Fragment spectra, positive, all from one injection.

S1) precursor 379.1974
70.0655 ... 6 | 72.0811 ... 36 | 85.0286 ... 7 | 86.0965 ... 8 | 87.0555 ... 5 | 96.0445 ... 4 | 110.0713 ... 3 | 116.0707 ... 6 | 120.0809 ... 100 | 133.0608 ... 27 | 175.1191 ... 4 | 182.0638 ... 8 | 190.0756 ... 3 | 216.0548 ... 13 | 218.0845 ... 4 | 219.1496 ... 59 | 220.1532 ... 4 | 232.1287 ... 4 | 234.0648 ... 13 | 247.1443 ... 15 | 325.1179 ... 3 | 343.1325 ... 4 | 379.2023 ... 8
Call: Tentatively Val-Phe-Asn, CC(C)C(N)C(=O)NC(Cc1ccccc1)C(=O)NC(CC(N)=O)C(=O)O or a related isomer (C18H26N4O5, [M+H]+). Likely class: Polypeptides. It comes off at 0.7 min.
Chance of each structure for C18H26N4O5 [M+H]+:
  Val-Phe-Asn, CC(C)C(N)C(=O)NC(Cc1ccccc1)C(=O)NC(CC(N)=O)C(=O)O, p=0.61
  something else, p=0.39
Annotated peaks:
  m/z 247.1443 C14H19N2O2+ (C4H8N2O3 lost)
  m/z 219.1496 C13H19N2O+ (C5H8N2O4 lost)
  m/z 175.1191 C6H15N4O2+
  m/z 133.0608 C4H9N2O3+
  m/z 120.0809 C8H10N+
  m/z 116.0707 C5H10NO2+
  m/z 96.0445 C5H6NO+
  m/z 87.0555 C3H7N2O+
  m/z 86.0965 C5H12N+
  m/z 85.0286 C4H5O2+
  m/z 72.0811 C4H10N+
  m/z 70.0655 C4H8N+

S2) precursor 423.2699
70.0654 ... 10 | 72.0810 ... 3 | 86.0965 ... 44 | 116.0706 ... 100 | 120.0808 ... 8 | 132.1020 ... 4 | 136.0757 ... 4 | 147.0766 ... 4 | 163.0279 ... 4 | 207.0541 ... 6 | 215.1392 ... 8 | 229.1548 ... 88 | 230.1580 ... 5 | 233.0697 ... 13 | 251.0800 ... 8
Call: Small ions: 120.0808 C8H10N+, 116.0706 C5H10NO2+, 86.0965 C5H12N+, 70.0654 C4H8N+. Possible markers: 86.0965 (leucine or isoleucine immonium). Ranked ion formulas (unconfirmed): C19H39N2O8+, score 0.11. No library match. It comes off at 0.5 min.

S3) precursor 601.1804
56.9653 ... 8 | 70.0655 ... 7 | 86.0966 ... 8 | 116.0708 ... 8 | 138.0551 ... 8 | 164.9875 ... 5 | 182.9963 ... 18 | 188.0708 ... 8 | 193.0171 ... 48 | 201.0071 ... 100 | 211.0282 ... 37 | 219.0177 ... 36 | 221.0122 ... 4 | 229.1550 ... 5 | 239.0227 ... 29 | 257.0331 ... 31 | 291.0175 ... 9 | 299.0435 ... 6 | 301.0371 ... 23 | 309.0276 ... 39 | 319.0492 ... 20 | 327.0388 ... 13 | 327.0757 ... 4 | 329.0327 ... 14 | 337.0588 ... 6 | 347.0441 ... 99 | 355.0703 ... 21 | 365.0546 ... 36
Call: Small ions: 138.0551 C7H8NO2+, 116.0708 C5H10NO2+, 86.0966 C5H12N+, 70.0655 C4H8N+. No confident formula. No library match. It comes off at 0.8 min.

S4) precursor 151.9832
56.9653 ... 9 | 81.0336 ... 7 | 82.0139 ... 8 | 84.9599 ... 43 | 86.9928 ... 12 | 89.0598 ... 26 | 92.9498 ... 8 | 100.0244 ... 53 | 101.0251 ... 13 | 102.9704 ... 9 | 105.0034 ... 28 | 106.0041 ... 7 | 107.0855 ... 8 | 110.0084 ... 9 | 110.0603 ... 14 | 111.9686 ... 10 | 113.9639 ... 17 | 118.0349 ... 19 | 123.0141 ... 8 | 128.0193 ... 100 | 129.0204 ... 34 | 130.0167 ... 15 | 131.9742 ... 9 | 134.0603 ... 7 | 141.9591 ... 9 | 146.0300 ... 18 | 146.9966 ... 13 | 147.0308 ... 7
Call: No confident formula. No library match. It comes off at 0.2 min.

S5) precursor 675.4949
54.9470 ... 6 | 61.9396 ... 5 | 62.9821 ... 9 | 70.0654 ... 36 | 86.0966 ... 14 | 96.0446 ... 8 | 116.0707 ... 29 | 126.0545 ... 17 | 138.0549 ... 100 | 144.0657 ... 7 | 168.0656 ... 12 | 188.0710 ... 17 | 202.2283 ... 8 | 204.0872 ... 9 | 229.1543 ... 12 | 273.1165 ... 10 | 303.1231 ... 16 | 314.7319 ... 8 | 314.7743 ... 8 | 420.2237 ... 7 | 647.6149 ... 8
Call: Small ions: 168.0656 C8H10NO3+, 144.0657 C6H10NO3+, 138.0549 C7H8NO2+, 116.0707 C5H10NO2+, 96.0446 C5H6NO+, 86.0966 C5H12N+, 70.0654 C4H8N+. Possible markers: 70.0654 (proline immonium). No confident formula. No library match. It comes off at 1.0 min.

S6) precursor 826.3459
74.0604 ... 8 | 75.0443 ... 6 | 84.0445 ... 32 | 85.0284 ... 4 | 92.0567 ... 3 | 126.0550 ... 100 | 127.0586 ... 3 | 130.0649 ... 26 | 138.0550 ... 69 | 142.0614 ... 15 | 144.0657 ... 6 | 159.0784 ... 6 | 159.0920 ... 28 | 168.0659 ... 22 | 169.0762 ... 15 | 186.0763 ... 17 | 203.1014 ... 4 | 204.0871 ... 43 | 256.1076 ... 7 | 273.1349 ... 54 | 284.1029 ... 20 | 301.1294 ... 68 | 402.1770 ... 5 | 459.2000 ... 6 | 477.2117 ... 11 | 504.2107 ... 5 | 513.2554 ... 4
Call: Small ions: 168.0659 C8H10NO3+, 159.0920 C10H11N2+, 144.0657 C6H10NO3+, 138.0550 C7H8NO2+, 130.0649 C9H8N+, 126.0550 C6H8NO2+, 84.0445 C4H6NO+, 75.0443 C3H7O2+, 74.0604 C3H8NO+. Possible markers: 159.0920 (tryptophan immonium), 130.0649 (indole methylene), 84.0445 (glutamate or glutamine fragment). No confident formula. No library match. It comes off at 1.9 min.

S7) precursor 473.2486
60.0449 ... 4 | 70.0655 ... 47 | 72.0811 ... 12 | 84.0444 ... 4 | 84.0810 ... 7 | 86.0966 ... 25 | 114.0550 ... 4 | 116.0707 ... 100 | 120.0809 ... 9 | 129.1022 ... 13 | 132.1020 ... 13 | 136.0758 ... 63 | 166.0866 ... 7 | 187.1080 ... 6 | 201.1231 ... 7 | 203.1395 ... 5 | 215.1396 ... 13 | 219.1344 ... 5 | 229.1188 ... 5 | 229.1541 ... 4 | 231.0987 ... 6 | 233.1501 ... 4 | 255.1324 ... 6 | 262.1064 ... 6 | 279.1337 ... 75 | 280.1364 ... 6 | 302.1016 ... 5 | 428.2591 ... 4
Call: Small ions: 136.0758 C8H10NO+, 132.1020 C6H14NO2+, 129.1022 C6H13N2O+, 120.0809 C8H10N+, 116.0707 C5H10NO2+, 86.0966 C5H12N+, 84.0810 C5H10N+, 72.0811 C4H10N+, 70.0655 C4H8N+. Possible markers: 136.0758 (tyrosine immonium), 86.0966 (leucine or isoleucine immonium), 70.0655 (proline immonium). Ranked ion formulas (unconfirmed): C22H37N2O9+, score 0.44. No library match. It comes off at 0.6 min.

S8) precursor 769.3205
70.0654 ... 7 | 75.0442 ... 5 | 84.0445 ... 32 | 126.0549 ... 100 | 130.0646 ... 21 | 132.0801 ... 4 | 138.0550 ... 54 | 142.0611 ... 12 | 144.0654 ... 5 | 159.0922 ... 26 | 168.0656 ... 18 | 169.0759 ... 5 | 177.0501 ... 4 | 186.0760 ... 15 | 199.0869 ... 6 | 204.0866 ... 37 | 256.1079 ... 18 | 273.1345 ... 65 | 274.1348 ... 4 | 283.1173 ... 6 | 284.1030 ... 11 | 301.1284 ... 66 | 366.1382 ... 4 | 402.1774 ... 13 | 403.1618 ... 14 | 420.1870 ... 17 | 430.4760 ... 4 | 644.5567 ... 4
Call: Tentative composition C33H49N6O15+. It comes off at 1.8 min.
Annotated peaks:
  m/z 284.1030 C15H14N3O3+
  m/z 283.1173 C14H19O6+
  m/z 256.1079 C14H14N3O2+
  m/z 204.0866 C8H14NO5+
  m/z 199.0869 C12H11N2O+
  m/z 186.0760 C8H12NO4+
  m/z 169.0759 C11H9N2+
  m/z 168.0656 C8H10NO3+
  m/z 159.0922 C10H11N2+
  m/z 144.0654 C6H10NO3+
  m/z 142.0611 C5H8N3O2+
  m/z 138.0550 C7H8NO2+
  m/z 132.0801 C9H10N+
  m/z 130.0646 C9H8N+
  m/z 126.0549 C6H8NO2+
  m/z 84.0445 C4H6NO+
  m/z 75.0442 C3H7O2+
  m/z 70.0654 C4H8N+

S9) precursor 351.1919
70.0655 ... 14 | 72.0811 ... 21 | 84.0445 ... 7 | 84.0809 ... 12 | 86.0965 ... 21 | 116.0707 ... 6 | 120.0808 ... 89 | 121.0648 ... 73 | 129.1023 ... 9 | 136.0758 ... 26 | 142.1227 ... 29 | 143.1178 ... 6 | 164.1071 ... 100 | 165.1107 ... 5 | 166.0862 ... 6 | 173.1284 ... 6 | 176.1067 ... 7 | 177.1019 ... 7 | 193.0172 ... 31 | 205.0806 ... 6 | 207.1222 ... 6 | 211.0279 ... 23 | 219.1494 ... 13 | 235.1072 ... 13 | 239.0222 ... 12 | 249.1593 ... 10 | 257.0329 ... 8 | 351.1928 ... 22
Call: Tentative composition C18H27N2O5+. A better scan would help confirm this. It comes off at 0.9 min.
Annotated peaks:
  m/z 351.1928 C18H27N2O5+ precursor
  m/z 249.1593 C14H21N2O2+ (C4H6O3 lost)
  m/z 235.1072 C12H15N2O3+ (C6H12O2 lost)
  m/z 219.1494 C13H19N2O+ (C5H8O4 lost)
  m/z 207.1222 C9H19O5+ (C9H8N2 lost)
  m/z 177.1019 C10H13N2O+ (C8H14O4 lost)
  m/z 176.1067 C11H14NO+ (C7H13NO4 lost)
  m/z 173.1284 C8H17N2O2+ (C10H10O3 lost)
  m/z 166.0862 C9H12NO2+ (C9H15NO3 lost)
  m/z 164.1071 C10H14NO+ (C8H13NO4 lost)
  m/z 143.1178 C7H15N2O+
  m/z 142.1227 C8H16NO+
  m/z 136.0758 C8H10NO+
  m/z 129.1023 C6H13N2O+
  m/z 121.0648 C8H9O+
  m/z 120.0808 C8H10N+
  m/z 116.0707 C5H10NO2+
  m/z 86.0965 C5H12N+
  m/z 84.0809 C5H10N+
  m/z 84.0445 C4H6NO+
  m/z 72.0811 C4H10N+
  m/z 70.0655 C4H8N+

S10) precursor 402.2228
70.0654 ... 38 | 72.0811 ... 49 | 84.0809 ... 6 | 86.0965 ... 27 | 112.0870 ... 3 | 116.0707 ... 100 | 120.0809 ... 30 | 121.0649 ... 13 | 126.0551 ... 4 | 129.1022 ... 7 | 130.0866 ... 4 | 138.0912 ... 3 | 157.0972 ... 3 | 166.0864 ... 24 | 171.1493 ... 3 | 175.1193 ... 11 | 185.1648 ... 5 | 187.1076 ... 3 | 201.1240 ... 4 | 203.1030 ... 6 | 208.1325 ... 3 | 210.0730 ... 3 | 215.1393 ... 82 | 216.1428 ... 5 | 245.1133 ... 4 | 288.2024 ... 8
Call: Small ions: 129.1022 C6H13N2O+, 121.0649 C8H9O+, 120.0809 C8H10N+, 116.0707 C5H10NO2+, 86.0965 C5H12N+, 84.0809 C5H10N+, 72.0811 C4H10N+, 70.0654 C4H8N+. Possible markers: 120.0809 (phenylalanine immonium), 86.0965 (leucine or isoleucine immonium), 70.0654 (proline immonium). Ranked ion formulas (unconfirmed): C18H32N3O7+, score 0.48. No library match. It comes off at 0.5 min.

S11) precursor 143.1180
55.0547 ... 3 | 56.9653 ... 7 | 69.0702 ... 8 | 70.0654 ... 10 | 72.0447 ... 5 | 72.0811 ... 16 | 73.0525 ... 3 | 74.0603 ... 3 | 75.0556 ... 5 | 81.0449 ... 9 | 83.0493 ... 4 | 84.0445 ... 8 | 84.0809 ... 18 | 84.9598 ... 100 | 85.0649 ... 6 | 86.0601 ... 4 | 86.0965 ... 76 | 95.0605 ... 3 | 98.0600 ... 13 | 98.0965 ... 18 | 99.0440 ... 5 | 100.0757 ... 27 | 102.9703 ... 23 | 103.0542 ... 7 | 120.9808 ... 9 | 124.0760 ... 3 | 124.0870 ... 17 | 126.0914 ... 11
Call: Tentative composition C7H15N2O+. It comes off at 0.5 min.
Annotated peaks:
  m/z 126.0914 C7H12NO+ (NH3 lost)
  m/z 100.0757 C5H10NO+ (C2H5N lost)
  m/z 98.0965 C6H12N+ (CH3NO lost)
  m/z 98.0600 C5H8NO+ (C2H7N lost)
  m/z 86.0965 C5H12N+ (C2H3NO lost)
  m/z 85.0649 C5H9O+ (C2H6N2 lost)
  m/z 84.0809 C5H10N+ (C2H5NO lost)
  m/z 84.0445 C4H6NO+ (C3H9N lost)
  m/z 81.0449 C4H5N2+ (C3H10O lost)
  m/z 75.0556 C2H7N2O+ (C5H8 lost)
  m/z 72.0811 C4H10N+ (C3H5NO lost)
  m/z 72.0447 C3H6NO+ (C4H9N lost)
  m/z 70.0654 C4H8N+ (C3H7NO lost)
  m/z 69.0702 C5H9+ (C2H6N2O lost)

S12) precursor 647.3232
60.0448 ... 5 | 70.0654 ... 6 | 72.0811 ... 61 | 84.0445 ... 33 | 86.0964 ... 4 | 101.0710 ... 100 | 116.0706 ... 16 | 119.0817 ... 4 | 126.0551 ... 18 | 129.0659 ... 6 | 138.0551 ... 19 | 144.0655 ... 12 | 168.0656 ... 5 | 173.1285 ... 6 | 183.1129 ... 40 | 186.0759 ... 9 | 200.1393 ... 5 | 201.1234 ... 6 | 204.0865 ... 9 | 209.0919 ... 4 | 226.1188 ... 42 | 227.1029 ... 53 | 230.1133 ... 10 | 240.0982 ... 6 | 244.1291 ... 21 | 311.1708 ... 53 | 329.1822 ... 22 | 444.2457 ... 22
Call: Precursor loses C8H13NO5 to 444.2457. Small ions: 173.1285 C8H17N2O2+, 144.0655 C6H10NO3+, 138.0551 C7H8NO2+, 129.0659 C5H9N2O2+, 126.0551 C6H8NO2+, 116.0706 C5H10NO2+, 101.0710 C4H9N2O+, 84.0445 C4H6NO+, 72.0811 C4H10N+, 70.0654 C4H8N+, 60.0448 C2H6NO+. Possible markers: 84.0445 (glutamate or glutamine fragment). No confident formula. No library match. It comes off at 0.6 min.

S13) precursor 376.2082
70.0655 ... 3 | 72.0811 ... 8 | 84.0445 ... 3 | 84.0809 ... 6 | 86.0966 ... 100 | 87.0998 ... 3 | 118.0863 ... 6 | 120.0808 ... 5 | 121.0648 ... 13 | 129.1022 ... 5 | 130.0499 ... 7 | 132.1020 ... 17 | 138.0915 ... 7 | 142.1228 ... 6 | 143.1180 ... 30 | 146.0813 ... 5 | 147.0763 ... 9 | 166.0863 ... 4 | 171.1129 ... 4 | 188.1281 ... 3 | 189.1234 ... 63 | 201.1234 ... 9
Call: Tentative composition C16H30N3O7+. Another ion of the same compound would help confirm this. It comes off at 0.4 min.
Annotated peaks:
  m/z 201.1234 C9H17N2O3+ (C7H13NO4 lost)
  m/z 189.1234 C8H17N2O3+ (C8H13NO4 lost)
  m/z 147.0763 C5H11N2O3+
  m/z 146.0813 C6H12NO3+
  m/z 143.1180 C7H15N2O+
  m/z 142.1228 C8H16NO+
  m/z 138.0915 C8H12NO+
  m/z 132.1020 C6H14NO2+
  m/z 130.0499 C5H8NO3+
  m/z 129.1022 C6H13N2O+
  m/z 121.0648 C8H9O+
  m/z 120.0808 C8H10N+
  m/z 118.0863 C5H12NO2+
  m/z 86.0966 C5H12N+
  m/z 84.0809 C5H10N+
  m/z 72.0811 C4H10N+

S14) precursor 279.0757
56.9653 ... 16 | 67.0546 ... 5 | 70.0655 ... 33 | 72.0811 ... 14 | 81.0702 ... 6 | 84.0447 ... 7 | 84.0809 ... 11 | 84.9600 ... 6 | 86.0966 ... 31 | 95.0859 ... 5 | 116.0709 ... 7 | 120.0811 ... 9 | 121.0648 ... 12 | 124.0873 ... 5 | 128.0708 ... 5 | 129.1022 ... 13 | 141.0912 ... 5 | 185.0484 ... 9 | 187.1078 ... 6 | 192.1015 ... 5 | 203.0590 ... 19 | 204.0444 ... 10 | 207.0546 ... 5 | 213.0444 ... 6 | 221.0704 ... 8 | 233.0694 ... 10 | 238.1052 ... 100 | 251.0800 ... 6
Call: Small ions: 129.1022 C6H13N2O+, 128.0708 C6H10NO2+, 121.0648 C8H9O+, 120.0811 C8H10N+, 116.0709 C5H10NO2+, 86.0966 C5H12N+, 84.0809 C5H10N+, 84.0447 C4H6NO+, 81.0702 C6H9+, 72.0811 C4H10N+, 70.0655 C4H8N+, 67.0546 C5H7+. Possible markers: 86.0966 (leucine or isoleucine immonium), 70.0655 (proline immonium). No confident formula. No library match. It comes off at 1.8 min.

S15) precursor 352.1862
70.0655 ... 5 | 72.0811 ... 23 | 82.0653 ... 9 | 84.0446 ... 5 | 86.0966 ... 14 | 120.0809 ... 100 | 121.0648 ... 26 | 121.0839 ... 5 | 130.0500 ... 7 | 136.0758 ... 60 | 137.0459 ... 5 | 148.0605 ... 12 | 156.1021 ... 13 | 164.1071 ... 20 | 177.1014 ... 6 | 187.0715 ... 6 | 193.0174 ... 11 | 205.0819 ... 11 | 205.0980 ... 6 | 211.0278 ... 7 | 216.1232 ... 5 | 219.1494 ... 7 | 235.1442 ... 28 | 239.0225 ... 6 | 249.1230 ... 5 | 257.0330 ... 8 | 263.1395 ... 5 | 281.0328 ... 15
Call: Ion C17H26N3O5+, likely [M+H]+ of C17H25N3O5; structure open. It comes off at 0.7 min.
Chance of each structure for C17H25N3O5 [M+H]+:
  Tyr-Val-Ala, CC(NC(=O)C(NC(=O)C(N)Cc1ccc(O)cc1)C(C)C)C(=O)O, p=0.22
  Tyr-Ala-Val, CC(NC(=O)C(N)Cc1ccc(O)cc1)C(=O)NC(C(=O)O)C(C)C, p=0.07
  Val-Tyr-Ala, CC(NC(=O)C(Cc1ccc(O)cc1)NC(=O)C(N)C(C)C)C(=O)O, p=0.06
  Phe-Ser-Val, CC(C)C(NC(=O)C(CO)NC(=O)C(N)Cc1ccccc1)C(=O)O, p=0.06
  Phe-Val-Ser, CC(C)C(NC(=O)C(N)Cc1ccccc1)C(=O)NC(CO)C(=O)O, p=0.03
  something else, p=0.56
Annotated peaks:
  m/z 263.1395 C14H19N2O3+ (C3H7NO2 lost)
  m/z 249.1230 C13H17N2O3+ (C4H9NO2 lost)
  m/z 235.1442 C13H19N2O2+ (C4H7NO3 lost)
  m/z 219.1494 C13H19N2O+ (C4H7NO4 lost)
  m/z 216.1232 C10H18NO4+ (C7H8N2O lost)
  m/z 205.0980 C11H13N2O2+ (C6H13NO3 lost)
  m/z 205.0819 C7H13N2O5+ (C10H13N lost)
  m/z 187.0715 C7H11N2O4+ (C10H15NO lost)
  m/z 177.1014 C10H13N2O+ (C7H13NO4 lost)
  m/z 164.1071 C10H14NO+ (C7H12N2O4 lost)
  m/z 156.1021 C8H14NO2+ (C9H12N2O3 lost)
  m/z 148.0605 C5H10NO4+
  m/z 136.0758 C8H10NO+
  m/z 130.0500 C5H8NO3+
  m/z 121.0648 C8H9O+
  m/z 120.0809 C8H10N+
  m/z 86.0966 C5H12N+
  m/z 84.0446 C4H6NO+
  m/z 82.0653 C5H8N+
  m/z 72.0811 C4H10N+
  m/z 70.0655 C4H8N+

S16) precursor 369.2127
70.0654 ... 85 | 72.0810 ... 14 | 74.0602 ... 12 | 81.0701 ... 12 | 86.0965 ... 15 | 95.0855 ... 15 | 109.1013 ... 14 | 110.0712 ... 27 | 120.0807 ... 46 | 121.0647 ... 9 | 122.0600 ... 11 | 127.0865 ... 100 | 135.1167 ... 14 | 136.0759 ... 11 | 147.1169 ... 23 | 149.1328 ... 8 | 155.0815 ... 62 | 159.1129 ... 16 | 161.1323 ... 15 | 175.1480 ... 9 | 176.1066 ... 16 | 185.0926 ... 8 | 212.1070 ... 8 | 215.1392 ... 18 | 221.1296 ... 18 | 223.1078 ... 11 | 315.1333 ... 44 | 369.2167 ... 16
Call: Small ions: 161.1323 C12H17+, 159.1129 C7H15N2O2+, 155.0815 C7H11N2O2+, 149.1328 C11H17+, 147.1169 C11H15+, 136.0759 C8H10NO+, 135.1167 C10H15+, 127.0865 C6H11N2O+, 122.0600 C7H8NO+, 121.0647 C8H9O+, 120.0807 C8H10N+, 110.0712 C5H8N3+, 109.1013 C8H13+, 95.0855 C7H11+, 86.0965 C5H12N+, 81.0701 C6H9+, 74.0602 C3H8NO+, 72.0810 C4H10N+, 70.0654 C4H8N+. Possible markers: 120.0807 (phenylalanine immonium), 110.0712 (histidine immonium), 86.0965 (leucine or isoleucine immonium). Ranked ion formulas (unconfirmed): C17H29N4O5+, score 0.28. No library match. It comes off at 1.1 min.

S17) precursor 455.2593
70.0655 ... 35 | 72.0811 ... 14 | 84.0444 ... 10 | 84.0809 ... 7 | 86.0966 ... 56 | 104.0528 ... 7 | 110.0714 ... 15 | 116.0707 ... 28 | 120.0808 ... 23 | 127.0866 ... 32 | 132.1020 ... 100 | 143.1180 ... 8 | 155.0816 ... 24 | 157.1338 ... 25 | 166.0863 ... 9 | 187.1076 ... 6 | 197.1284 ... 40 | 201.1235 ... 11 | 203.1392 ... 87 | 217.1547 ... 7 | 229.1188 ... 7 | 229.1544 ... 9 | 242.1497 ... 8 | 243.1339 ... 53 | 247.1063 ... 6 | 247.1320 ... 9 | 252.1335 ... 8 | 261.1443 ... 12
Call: Small ions: 157.1338 C8H17N2O+, 155.0816 C7H11N2O2+, 143.1180 C7H15N2O+, 132.1020 C6H14NO2+, 127.0866 C6H11N2O+, 120.0808 C8H10N+, 116.0707 C5H10NO2+, 110.0714 C5H8N3+, 86.0966 C5H12N+, 84.0809 C5H10N+, 84.0444 C4H6NO+, 72.0811 C4H10N+, 70.0655 C4H8N+. Possible markers: 120.0808 (phenylalanine immonium), 86.0966 (leucine or isoleucine immonium), 70.0655 (proline immonium). Ranked ion formulas (unconfirmed): C19H39N2O10+, score 0.29. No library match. It comes off at 0.6 min.

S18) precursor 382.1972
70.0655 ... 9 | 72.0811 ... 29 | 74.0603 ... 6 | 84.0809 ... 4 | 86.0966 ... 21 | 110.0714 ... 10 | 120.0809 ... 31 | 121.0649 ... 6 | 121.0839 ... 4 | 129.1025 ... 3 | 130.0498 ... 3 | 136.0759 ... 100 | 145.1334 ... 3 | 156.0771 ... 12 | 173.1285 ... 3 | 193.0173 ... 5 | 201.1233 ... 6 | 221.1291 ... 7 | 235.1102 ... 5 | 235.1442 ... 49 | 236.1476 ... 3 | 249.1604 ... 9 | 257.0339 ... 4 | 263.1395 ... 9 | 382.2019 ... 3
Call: Tentatively Tyr-Thr-Val, CC(C)C(NC(=O)C(NC(=O)C(N)Cc1ccc(O)cc1)C(C)O)C(=O)O or a related isomer (C18H27N3O6, [M+H]+). It comes off at 0.7 min.
Annotated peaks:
  m/z 382.2019 C18H28N3O6+ precursor
  m/z 263.1395 C14H19N2O3+ (C4H9NO3 lost)
  m/z 249.1604 C14H21N2O2+ (C4H7NO4 lost)
  m/z 235.1442 C13H19N2O2+ (C5H9NO4 lost)
  m/z 221.1291 C12H17N2O2+ (C6H11NO4 lost)
  m/z 201.1233 C9H17N2O3+ (C9H11NO3 lost)
  m/z 156.0771 C6H10N3O2+
  m/z 136.0759 C8H10NO+
  m/z 121.0649 C8H9O+
  m/z 120.0809 C8H10N+
  m/z 110.0714 C5H8N3+
  m/z 86.0966 C5H12N+
  m/z 74.0603 C3H8NO+
  m/z 72.0811 C4H10N+
  m/z 70.0655 C4H8N+

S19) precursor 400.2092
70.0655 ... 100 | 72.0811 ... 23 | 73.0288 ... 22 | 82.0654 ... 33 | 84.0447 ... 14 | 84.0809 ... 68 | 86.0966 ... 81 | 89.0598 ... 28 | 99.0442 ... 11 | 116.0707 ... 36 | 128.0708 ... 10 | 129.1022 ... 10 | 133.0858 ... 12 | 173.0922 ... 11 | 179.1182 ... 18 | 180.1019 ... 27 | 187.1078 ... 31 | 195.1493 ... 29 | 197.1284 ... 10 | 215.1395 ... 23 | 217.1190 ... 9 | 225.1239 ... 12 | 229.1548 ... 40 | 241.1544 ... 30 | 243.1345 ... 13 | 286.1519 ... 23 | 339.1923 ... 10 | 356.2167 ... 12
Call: Small ions: 173.0922 C7H13N2O3+, 129.1022 C6H13N2O+, 128.0708 C6H10NO2+, 116.0707 C5H10NO2+, 99.0442 C5H7O2+, 89.0598 C4H9O2+, 86.0966 C5H12N+, 84.0809 C5H10N+, 84.0447 C4H6NO+, 82.0654 C5H8N+, 73.0288 C3H5O2+, 72.0811 C4H10N+, 70.0655 C4H8N+. Possible markers: 89.0598 (polyethylene glycol unit), 86.0966 (leucine or isoleucine immonium), 84.0809 (lysine or pipecolate immonium). No confident formula. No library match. It comes off at 1.9 min.

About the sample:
Organism: Homo sapiens
Acquired on: Q Exactive
Study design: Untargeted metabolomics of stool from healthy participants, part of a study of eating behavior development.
Material: stool
Clinical group: healthy
Method: C18 RP-UHPLC, Q Exactive, positive mode
Extract: ethanol-water (9:1)
Study: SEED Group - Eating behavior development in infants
Keywords: Metabolomics
